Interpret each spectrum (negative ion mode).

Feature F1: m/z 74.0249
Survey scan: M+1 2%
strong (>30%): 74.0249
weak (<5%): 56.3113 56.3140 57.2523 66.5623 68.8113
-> Composition C2H4NO2-; not identified further. Possibly formed in the source. Elutes at 9.1 min. Energy setting: 40.

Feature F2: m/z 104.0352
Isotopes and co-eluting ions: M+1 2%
strong (>30%): 72.0092 [C2H2NO2- loss of CH4O] 74.0249 [C2H4NO2- loss of CH2O] 104.0353 [C3H6NO3- (precursor)]
weak (<5%): 85.9655
-> [M-H]- of C3H7NO3; a weak lead is SERINE, NC(CO)C(=O)O or something close to it. Class: Carboxylic acids and derivatives. Estimated probability 0.52. Elutes at 9.2 min. Energy setting: 40.
Structure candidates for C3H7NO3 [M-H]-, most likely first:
- 0.48 SERINE, NC(CO)C(=O)O
- 0.10 2,3-dihydroxypropanamide, NC(=O)C(O)CO
- 0.03 N,2-dihydroxy-N-methylacetamide, CN(O)C(=O)CO (in silico)
- 0.39 none of these

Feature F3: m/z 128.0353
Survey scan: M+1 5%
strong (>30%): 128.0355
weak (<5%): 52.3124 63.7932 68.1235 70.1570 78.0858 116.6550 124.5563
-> Best ion formula, uncertain: C5H6NO3-. This scan alone may not settle the call. Elutes at 9.2 min. Energy setting: 40.

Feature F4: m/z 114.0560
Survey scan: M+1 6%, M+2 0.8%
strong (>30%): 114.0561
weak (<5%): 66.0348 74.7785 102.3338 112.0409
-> Composition C5H8NO2-; not identified further. This scan alone may not settle the call. Elutes at 9.3 min. Energy setting: 40.

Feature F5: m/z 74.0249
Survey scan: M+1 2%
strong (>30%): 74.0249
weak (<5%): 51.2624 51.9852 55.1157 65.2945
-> Best ion formula, uncertain: C2H4NO2-. Possibly formed in the source. Elutes at 9.3 min. Energy setting: 40.

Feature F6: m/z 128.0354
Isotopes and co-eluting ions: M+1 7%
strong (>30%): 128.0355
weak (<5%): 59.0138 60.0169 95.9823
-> Composition C5H6NO3-; not identified further. This ion alone may not settle the call. Elutes at 9.4 min. Energy setting: 40.

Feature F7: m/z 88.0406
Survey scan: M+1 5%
strong (>30%): 88.0407 [C3H6NO2- (precursor)]
weak (<5%): 50.3828 71.0139 [C3H3O2- loss of NH3]
-> Best ion formula, uncertain: C3H6NO2-. Possibly formed in the source. Estimated probability 0.89. Elutes at 9.4 min. Energy setting: 40.

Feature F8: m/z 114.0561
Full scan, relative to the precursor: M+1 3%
strong (>30%): 114.0561 [C5H8NO2- (precursor)]
weak (<5%): 66.0349 [C4H4N- loss of CH4O2] 72.0091 [C2H2NO2- loss of C3H6] 112.0093
-> C5H8NO2-; most likely C5H9NO2 as [M-H]-. No structure assigned. Estimated probability 0.88. Elutes at 9.5 min. Energy setting: 40.
Structure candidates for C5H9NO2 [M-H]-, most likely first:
- 0.07 2-(2-methyloxiran-2-yl)acetamide, CC1(CC(N)=O)CO1
- 0.03 3-ethyl-1-hydroxyazetidin-2-one, CCC1CN(O)C1=O
- 0.90 none of these

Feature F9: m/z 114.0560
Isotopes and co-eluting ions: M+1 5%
strong (>30%): 114.0561 [C5H8NO2- (precursor)]
weak (<5%): 66.0349 [C4H4N- loss of CH4O2] 79.8609
-> C5H8NO2-; most likely C5H9NO2 as [M-H]-. No structure assigned. This scan alone may not settle the call. Estimated probability 0.83. Elutes at 9.7 min. Energy setting: 40.

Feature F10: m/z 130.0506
strong (>30%): 88.0408 [C3H6NO2- loss of C2H2O] 99.9221 130.0506 [C5H8NO3- (precursor)]
-> Composition C5H8NO3-; not identified further. This scan alone may not settle the call. Estimated probability 0.98. The spectrum may be mixed. Elutes at 9.8 min. Energy setting: 40.

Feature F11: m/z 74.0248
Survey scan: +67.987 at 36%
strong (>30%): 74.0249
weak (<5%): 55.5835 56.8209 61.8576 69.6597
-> Best ion formula, uncertain: C2H4NO2-. Possibly formed in the source. Elutes at 9.9 min. Energy setting: 40.

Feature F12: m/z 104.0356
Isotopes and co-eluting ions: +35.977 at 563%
strong (>30%): 72.0093 [C2H2NO2- loss of CH4O] 74.0249 [C2H4NO2- loss of CH2O] 82.9138 104.0352 [C3H6NO3- (precursor)]
-> C3H6NO3-; most likely C3H7NO3 as [M-H]-. No structure assigned. Estimated probability 0.77. Elutes at 9.9 min. Energy setting: 40.
Structure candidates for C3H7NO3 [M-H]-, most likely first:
- 0.41 SERINE, NC(CO)C(=O)O
- 0.08 2,3-dihydroxypropanamide, NC(=O)C(O)CO
- 0.04 2-(hydroxymethoxy)acetamide, NC(=O)COCO
- 0.47 none of these

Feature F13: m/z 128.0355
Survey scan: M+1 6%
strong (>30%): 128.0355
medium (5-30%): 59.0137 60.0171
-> Best ion formula, uncertain: C5H6NO3-. Elutes at 10.0 min. Energy setting: 40.

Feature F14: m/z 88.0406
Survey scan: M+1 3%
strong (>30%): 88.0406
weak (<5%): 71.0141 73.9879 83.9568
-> Best ion formula, uncertain: C3H6NO2-. Elutes at 10.0 min. Energy setting: 40.

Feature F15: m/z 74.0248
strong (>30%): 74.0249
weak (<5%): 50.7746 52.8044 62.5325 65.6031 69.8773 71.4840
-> Best ion formula, uncertain: C2H4NO2-. Possibly formed in the source. Elutes at 10.1 min. Energy setting: 40.

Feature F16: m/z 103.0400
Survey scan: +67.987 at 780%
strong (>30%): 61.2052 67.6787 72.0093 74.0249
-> C4H7O3-; most likely C4H8O3 as [M-H]-. No structure assigned. Much of the strong signal is not assigned to this ion. Elutes at 10.1 min. Energy setting: 40.

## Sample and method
Sample origin: Mus musculus
Acquired on: Thermo Q Exactive Orbitrap
This injection: material: tumor interstitial fluid (pancreatic ductal adenocarcinoma); genotype: control (Arg1fl/fl); chromatography: HILIC; XBridge Amide (100 x 4.6mm,3.5um)
Data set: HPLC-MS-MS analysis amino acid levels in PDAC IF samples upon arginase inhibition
